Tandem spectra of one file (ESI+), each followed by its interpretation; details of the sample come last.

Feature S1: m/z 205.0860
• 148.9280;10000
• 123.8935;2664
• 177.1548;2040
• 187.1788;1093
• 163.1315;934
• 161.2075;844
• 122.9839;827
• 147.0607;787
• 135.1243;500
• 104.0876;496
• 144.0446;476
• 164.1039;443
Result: Tentative composition C12H13O3+. A better scan would help confirm this. Some main peaks are unassigned, so the spectrum may be mixed. RT 319 s.

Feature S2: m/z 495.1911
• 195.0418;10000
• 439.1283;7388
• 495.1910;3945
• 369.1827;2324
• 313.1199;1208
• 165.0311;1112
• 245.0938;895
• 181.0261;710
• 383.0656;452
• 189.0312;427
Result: Mass differences fit C4H8 to 439.1283. Ranked ion formulas (unconfirmed): C21H37O9P2+ (100% of fragment height). The first would be C21H36O9P2 as [M+H]+. If C21H37O9P2+: assigned ions: 439.1283 C17H29O9P2+, 383.0656 C13H21O9P2+, 369.1827 C19H30O5P+, 313.1199 C15H22O5P+, 245.0938 C11H18O4P+, 195.0418 C6H12O5P+, 189.0312 C7H10O4P+, 181.0261 C5H10O5P+, 165.0311 C5H10O4P+. RT 289 s.

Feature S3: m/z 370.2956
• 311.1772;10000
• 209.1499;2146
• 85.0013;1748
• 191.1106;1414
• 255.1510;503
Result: Tentative composition C21H40NO4+. A better scan would help confirm this. Some main peaks are unassigned, so the spectrum may be mixed. RT 302 s.

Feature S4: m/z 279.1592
• 149.0234;10000 (C8H5O3+)
• 261.2213;1003
• 137.0962;912 (C9H13O+)
• 223.0759;871
• 109.1012;784 (C8H13+)
• 95.0854;734 (C7H11+)
• 147.1169;728 (C11H15+)
• 165.1276;714 (C11H17O+)
• 260.8620;546
• 123.1170;466 (C9H15+)
• 243.2105;460
• 137.1323;404 (C10H17+)
Result: Ion C16H23O4+, likely [M+H]+ of C16H22O4; structure open. RT 285 s.
Chance of each structure for C16H22O4 [M+H]+: Dibutyl phthalate, CCCCOC(=O)c1ccccc1C(=O)OCCCC, p=0.30 | Diisobutyl phthalate, CC(C)COC(=O)c1ccccc1C(=O)OCC(C)C, p=0.07 | MEHP, CCCCC(CC)COC(=O)c1ccccc1C(=O)O, p=0.05 | not listed, p=0.58

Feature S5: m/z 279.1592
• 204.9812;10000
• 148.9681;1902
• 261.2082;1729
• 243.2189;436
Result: Ion formula C16H23O4+; adduct and structure open. A better scan would help confirm this. Some main peaks are unassigned, so the spectrum may be mixed. RT 295 s.

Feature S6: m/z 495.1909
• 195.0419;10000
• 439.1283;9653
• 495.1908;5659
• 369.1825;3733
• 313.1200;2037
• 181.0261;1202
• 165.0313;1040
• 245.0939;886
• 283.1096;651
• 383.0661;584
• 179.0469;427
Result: Mass differences fit C4H8 to 439.1283. Ranked ion formulas (unconfirmed): C21H37O9P2+ (98% of fragment height). The first would be C21H36O9P2 as [M+H]+. If C21H37O9P2+: assigned ions: 439.1283 C17H29O9P2+, 383.0661 C13H21O9P2+, 369.1825 C19H30O5P+, 313.1200 C15H22O5P+, 283.1096 C14H20O4P+, 245.0939 C11H18O4P+, 195.0419 C6H12O5P+, 181.0261 C5H10O5P+, 179.0469 C6H12O4P+, 165.0313 C5H10O4P+. RT 313 s.

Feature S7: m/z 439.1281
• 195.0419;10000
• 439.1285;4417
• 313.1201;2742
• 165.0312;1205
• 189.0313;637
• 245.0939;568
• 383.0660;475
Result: Ranked ion formulas (unconfirmed): C17H29O9P2+ (100% of fragment height); C22H25NaO6P+ (100% of fragment height). The first would be C17H28O9P2 as [M+H]+. If C17H29O9P2+: fragment formulas: 383.0660 C13H21O9P2+, 313.1201 C15H22O5P+, 245.0939 C11H18O4P+, 195.0419 C6H12O5P+, 189.0313 C7H10O4P+, 165.0312 C5H10O4P+. RT 280 s.

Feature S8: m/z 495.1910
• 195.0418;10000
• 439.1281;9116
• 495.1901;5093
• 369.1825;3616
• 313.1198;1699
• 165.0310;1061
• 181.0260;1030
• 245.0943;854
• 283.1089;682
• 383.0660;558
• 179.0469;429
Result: Mass differences fit C4H8 to 439.1281. Ranked ion formulas (unconfirmed): C21H37O9P2+ (98% of fragment height). The first would be C21H36O9P2 as [M+H]+. If C21H37O9P2+: assigned ions: 439.1281 C17H29O9P2+, 383.0660 C13H21O9P2+, 369.1825 C19H30O5P+, 313.1198 C15H22O5P+, 283.1089 C14H20O4P+, 245.0943 C11H18O4P+, 195.0418 C6H12O5P+, 181.0260 C5H10O5P+, 179.0469 C6H12O4P+, 165.0310 C5H10O4P+. RT 324 s.

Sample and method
Organism or sample type: Homo sapiens
Acquired on: LTQ Velos ETD
Material: blood plasma
Clinical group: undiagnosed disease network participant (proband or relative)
Method: LC-MS/MS lipidomics, positive mode
Data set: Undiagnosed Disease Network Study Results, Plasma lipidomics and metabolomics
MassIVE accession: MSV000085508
